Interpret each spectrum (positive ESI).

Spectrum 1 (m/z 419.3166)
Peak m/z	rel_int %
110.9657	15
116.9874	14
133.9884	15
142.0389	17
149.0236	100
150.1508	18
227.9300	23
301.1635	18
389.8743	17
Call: Tentative composition C26H43O4+. Elutes at 825 s.

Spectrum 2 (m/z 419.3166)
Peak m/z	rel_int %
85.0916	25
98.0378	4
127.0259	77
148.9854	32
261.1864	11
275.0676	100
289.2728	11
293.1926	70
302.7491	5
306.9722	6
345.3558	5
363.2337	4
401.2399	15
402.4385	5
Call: Tentative composition C26H43O4+. This scan alone may not settle the call. Much of the strong signal is not assigned to this ion. Elutes at 826 s.

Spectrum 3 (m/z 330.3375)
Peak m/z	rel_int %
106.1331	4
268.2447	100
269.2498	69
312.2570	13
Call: Tentative composition C20H44NO2+. Much of the strong signal is not assigned to this ion. Elutes at 827 s.

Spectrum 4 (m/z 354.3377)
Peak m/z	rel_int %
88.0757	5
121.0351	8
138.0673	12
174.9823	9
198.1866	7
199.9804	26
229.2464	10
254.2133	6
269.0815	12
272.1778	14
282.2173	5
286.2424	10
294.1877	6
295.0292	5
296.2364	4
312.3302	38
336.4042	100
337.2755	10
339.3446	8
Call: Tentative composition C22H44NO2+. Much of the strong signal is not assigned to this ion. Elutes at 830 s.

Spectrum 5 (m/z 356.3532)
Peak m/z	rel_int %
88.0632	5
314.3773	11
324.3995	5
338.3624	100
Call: The ion is C22H46NO2+. Much of the strong signal is not assigned to this ion. Elutes at 832 s.

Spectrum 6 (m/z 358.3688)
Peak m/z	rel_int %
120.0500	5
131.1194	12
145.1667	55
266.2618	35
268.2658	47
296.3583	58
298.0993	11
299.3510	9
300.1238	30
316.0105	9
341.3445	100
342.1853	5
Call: The ion is C22H48NO2+. Elutes at 832 s.

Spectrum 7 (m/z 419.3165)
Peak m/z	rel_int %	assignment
133.9128	15
149.0243	100	C8H5O3+
220.7707	16
268.1788	17
292.9259	19
Call: C26H43O4+; most likely C26H42O4 as [M+H]+. No structure assigned. Likely class: Benzene and substituted derivatives. Elutes at 835 s.
Structure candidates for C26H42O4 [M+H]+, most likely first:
30% Diisononyl phthalate, CC(C)CCCCCCOC(=O)c1ccccc1C(=O)OCCCCCCC(C)C
5% Octyl decyl phthalate, CCCCCCCCCCOC(=O)c1ccccc1C(=O)OCCCCCCCC
4% 2-O-(5-methylhexyl) 1-O-undecyl benzene-1,2-dicarboxylate, CCCCCCCCCCCOC(=O)c1ccccc1C(=O)OCCCCC(C)C
3% 1-O-dodecyl 2-O-(4-methylpentyl) benzene-1,2-dicarboxylate, CCCCCCCCCCCCOC(=O)c1ccccc1C(=O)OCCCC(C)C
3% Dinonyl phthalate, CCCCCCCCCOC(=O)c1ccccc1C(=O)OCCCCCCCCC
55% something else

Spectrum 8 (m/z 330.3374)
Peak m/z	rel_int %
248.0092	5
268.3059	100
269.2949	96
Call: The ion is C20H44NO2+. Much of the strong signal is not assigned to this ion. Elutes at 837 s.

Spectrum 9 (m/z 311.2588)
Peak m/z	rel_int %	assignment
93.0705	3	C7H9+
95.0857	13	C7H11+
97.0653	3	C6H9O+
97.1014	11	C7H13+
99.0809	1	C6H11O+
107.0862	4	C8H11+
109.1013	6	C8H13+
111.0806	4	C7H11O+
111.1170	6	C8H15+
121.1016	14	C9H13+ loss of C10H22O3
123.1171	7	C9H15+ loss of C10H20O3
125.0969	3	C8H13O+ loss of C11H22O2
135.1171	12	C10H15+ loss of C9H20O3
137.1333	4	C10H17+ loss of C9H18O3
139.1125	3	C9H15O+ loss of C10H20O2
149.1332	6	C11H17+ loss of C8H18O3
151.1490	1	C11H19+ loss of C8H16O3
153.1282	3	C10H17O+ loss of C9H18O2
163.1492	3	C12H19+ loss of C7H16O3
169.0923	1
177.1643	2	C13H21+ loss of C6H14O3
219.2113	5	C16H27+ loss of C3H8O3
237.2224	7	C16H29O+ loss of C3H6O2
242.2488	2
248.1194	2
268.2644	17
282.2797	16
311.2592	100	C19H35O3+ (precursor)
Call: The ion is C19H35O3+. Elutes at 839 s.

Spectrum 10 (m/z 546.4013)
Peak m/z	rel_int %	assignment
121.0648	34	C8H9O+
133.0863	100
147.0809	8	C10H11O+
149.0973	5	C10H13O+
165.0915	42	C10H13O2+
177.1121	20
207.8888	5
209.1182	20	C12H17O3+
225.2160	5
247.2066	50	C17H27O+
258.3065	5
291.2326	75	C19H31O2+
326.0545	5
356.9025	5
358.9462	5
403.2354	15
439.3215	5
Call: [M+NH4]+ of C29H52O8; a weak lead is CCCCCCCCCc1ccc(OCCOCCOCCOCCOCCOCCOCCO)cc1 or something close to it. Elutes at 840 s.
Structure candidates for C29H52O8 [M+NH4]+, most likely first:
21% CCCCCCCCCc1ccc(OCCOCCOCCOCCOCCOCCOCCO)cc1
17% CCCCCCC(C)(C)c1ccc(OCCOCCOCCOCCOCCOCCOCCO)cc1
62% something else

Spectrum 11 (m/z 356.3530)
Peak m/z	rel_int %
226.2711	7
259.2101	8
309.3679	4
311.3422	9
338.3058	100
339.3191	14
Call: The ion is C22H46NO2+. Much of the strong signal is not assigned to this ion. Elutes at 842 s.

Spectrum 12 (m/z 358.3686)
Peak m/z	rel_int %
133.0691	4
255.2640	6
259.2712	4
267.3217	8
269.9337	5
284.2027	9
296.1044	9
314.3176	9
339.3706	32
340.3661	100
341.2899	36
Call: Tentative composition C22H48NO2+. Elutes at 842 s.

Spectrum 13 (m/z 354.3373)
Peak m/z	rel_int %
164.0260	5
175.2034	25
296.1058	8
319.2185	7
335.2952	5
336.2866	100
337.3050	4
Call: Tentative composition C22H44NO2+. Much of the strong signal is not assigned to this ion. Elutes at 850 s.

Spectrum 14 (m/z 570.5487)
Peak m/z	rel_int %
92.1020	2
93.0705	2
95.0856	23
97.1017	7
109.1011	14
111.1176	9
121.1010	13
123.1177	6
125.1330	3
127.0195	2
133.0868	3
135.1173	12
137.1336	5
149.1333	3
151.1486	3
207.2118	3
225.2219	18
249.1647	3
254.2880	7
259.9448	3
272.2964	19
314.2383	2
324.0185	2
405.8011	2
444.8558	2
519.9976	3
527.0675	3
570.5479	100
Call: By mass alone: 151.1486 C11H19+, 149.1333 C11H17+, 135.1173 C10H15+, 133.0868 C6H13O3+, 125.1330 C9H17+, 123.1177 C9H15+, 121.1010 C9H13+, 111.1176 C8H15+, 109.1011 C8H13+, 97.1017 C7H13+, 95.0856 C7H11+, 93.0705 C7H9+. Candidate ion formulas, none certain: C35H72NO4+ (score 0.43, explains 81%). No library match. Elutes at 858 s.

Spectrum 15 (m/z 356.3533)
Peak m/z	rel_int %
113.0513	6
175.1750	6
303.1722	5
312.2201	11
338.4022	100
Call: Tentative composition C22H46NO2+. Much of the strong signal is not assigned to this ion. Elutes at 862 s.

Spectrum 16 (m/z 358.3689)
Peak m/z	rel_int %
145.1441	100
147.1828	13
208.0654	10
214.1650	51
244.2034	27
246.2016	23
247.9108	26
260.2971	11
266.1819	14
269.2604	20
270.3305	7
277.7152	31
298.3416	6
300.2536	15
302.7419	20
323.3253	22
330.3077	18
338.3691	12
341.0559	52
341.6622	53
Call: Tentative composition C22H48NO2+. Much of the strong signal is not assigned to this ion. Elutes at 862 s.

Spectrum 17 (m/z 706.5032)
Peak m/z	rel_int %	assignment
95.0860	21	C7H11+
97.1016	12	C7H13+
109.1009	16	C8H13+
121.1012	11	C9H13+
123.1173	11	C9H15+
137.1336	11	C10H17+
147.1162	6	C11H15+
155.0102	5	C3H8O5P+
184.0744	13	C5H15NO4P+
207.2105	5	C15H27+
217.1958	15	C16H25+
235.2061	33	C16H27O+
239.2380	13	C16H31O+
271.2272	8	C16H31O3+
278.2489	7	C18H32NO+
282.2797	14	C18H36NO+
296.2596	10	C18H34NO2+
309.2454	16	C22H31N+•
313.2741	35	C19H37O3+
327.2546	10	C19H35O4+
333.1838	13	C16H30O5P+
376.2244	6	C18H35NO5P+
407.2207	10	C19H36O7P+
451.3814	19
467.3771	16
547.4737	66	C35H63O4+ loss of C2H10NO5P
565.4832	100	C35H65O5+ loss of C2H8NO4P
645.4482	6	C35H66O8P+ loss of C2H7NO
Call: Tentative composition C37H73NO9P+. Likely class: Glycerophospholipids. Elutes at 866 s.

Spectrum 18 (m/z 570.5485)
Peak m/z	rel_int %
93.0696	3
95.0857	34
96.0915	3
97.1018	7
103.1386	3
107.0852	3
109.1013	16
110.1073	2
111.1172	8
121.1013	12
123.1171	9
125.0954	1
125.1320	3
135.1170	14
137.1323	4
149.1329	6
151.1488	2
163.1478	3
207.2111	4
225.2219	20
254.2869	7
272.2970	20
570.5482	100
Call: By mass alone: 151.1488 C11H19+, 149.1329 C11H17+, 137.1323 C10H17+, 135.1170 C10H15+, 123.1171 C9H15+, 121.1013 C9H13+, 111.1172 C8H15+, 109.1013 C8H13+, 107.0852 C8H11+, 97.1018 C7H13+, 95.0857 C7H11+, 93.0696 C7H9+. Formula: undetermined. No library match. Elutes at 867 s.

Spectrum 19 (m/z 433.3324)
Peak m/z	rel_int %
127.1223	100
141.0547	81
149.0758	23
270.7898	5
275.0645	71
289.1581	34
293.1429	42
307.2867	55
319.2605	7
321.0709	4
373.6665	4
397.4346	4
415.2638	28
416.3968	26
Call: Tentative composition C27H45O4+. This scan alone may not settle the call. Much of the strong signal is not assigned to this ion. Elutes at 870 s.

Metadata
Organism: Homo sapiens
Instrument: LTQ Orbitrap Velos
Study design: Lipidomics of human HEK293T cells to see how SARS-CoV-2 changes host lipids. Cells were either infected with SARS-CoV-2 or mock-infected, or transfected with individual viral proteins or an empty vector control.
Strain: HEK293T
Time: 48 h
Treatment: viral protein NSP5 C145A mutant plasmid
Material: cells
Study: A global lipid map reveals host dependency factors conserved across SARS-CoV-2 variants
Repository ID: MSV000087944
